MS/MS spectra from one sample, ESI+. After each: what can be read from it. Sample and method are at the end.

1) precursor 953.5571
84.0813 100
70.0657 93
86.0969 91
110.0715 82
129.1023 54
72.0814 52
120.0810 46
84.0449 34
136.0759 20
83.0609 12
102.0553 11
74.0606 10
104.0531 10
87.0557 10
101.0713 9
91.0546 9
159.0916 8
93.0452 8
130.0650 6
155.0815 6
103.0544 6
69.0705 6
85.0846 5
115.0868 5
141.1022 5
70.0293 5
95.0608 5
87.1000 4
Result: A weak lead: LPC 14:1, C22H44NO7P, [2M+Na]+. This ion alone may not settle the call. Retention 2.7 min.
Peak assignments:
  69.0705 C5H9+
  70.0293 C3H4NO+
  70.0657 C4H8N+
  72.0814 C4H10N+
  74.0606 C3H8NO+
  83.0609 C4H7N2+
  84.0449 C4H6NO+
  84.0813 C5H10N+
  86.0969 C5H12N+
  87.0557 C3H7N2O+
  91.0546 C7H7+
  93.0452 C5H5N2+
  95.0608 C5H7N2+
  101.0713 C4H9N2O+
  102.0553 C4H8NO2+
  103.0544 C8H7+
  115.0868 C5H11N2O+
  120.0810 C8H10N+
  129.1023 C6H13N2O+
  130.0650 C9H8N+
  136.0759 C8H10NO+
  141.1022 C7H13N2O+
  155.0815 C7H11N2O2+

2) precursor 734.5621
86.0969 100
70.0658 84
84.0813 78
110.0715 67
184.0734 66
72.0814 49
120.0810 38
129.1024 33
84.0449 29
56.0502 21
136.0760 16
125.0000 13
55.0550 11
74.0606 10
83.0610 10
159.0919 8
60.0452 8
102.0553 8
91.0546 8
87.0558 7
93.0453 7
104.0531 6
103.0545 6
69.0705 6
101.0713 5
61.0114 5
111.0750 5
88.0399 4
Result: Low-mass fragments fit 159.0919 C10H11N2+, 136.0760 C8H10NO+, 120.0810 C8H10N+, 110.0715 C5H8N3+, 103.0545 C8H7+, 102.0553 C4H8NO2+, 101.0713 C4H9N2O+, 93.0453 C5H5N2+, 91.0546 C7H7+, 87.0558 C3H7N2O+, 86.0969 C5H12N+, 84.0813 C5H10N+, 84.0449 C4H6NO+, 83.0610 C4H7N2+, 74.0606 C3H8NO+, 72.0814 C4H10N+, 70.0658 C4H8N+, 69.0705 C5H9+, 60.0452 C2H6NO+, 56.0502 C3H6N+, 55.0550 C4H7+. Commonly read as 136.0760 (tyrosine immonium), 120.0810 (phenylalanine immonium), 110.0715 (histidine immonium), though other structures fit. Retention 2.7 min.

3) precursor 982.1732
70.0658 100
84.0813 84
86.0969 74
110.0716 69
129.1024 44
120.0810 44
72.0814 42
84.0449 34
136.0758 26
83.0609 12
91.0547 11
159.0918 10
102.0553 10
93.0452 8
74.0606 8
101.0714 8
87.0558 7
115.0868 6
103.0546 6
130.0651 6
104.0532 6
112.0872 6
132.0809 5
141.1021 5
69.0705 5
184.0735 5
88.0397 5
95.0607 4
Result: Low-mass fragments fit 159.0918 C10H11N2+, 132.0809 C9H10N+, 130.0651 C9H8N+, 120.0810 C8H10N+, 115.0868 C5H11N2O+, 112.0872 C5H10N3+, 110.0716 C5H8N3+, 103.0546 C8H7+, 102.0553 C4H8NO2+, 101.0714 C4H9N2O+, 93.0452 C5H5N2+, 91.0547 C7H7+, 87.0558 C3H7N2O+, 86.0969 C5H12N+, 84.0813 C5H10N+, 84.0449 C4H6NO+, 83.0609 C4H7N2+, 74.0606 C3H8NO+, 72.0814 C4H10N+, 70.0658 C4H8N+. Commonly read as 120.0810 (phenylalanine immonium), 110.0716 (histidine immonium), 84.0813 (lysine or pipecolate immonium), though other structures fit. Retention 2.7 min.

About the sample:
Instrument: Q Exactive Plus
Study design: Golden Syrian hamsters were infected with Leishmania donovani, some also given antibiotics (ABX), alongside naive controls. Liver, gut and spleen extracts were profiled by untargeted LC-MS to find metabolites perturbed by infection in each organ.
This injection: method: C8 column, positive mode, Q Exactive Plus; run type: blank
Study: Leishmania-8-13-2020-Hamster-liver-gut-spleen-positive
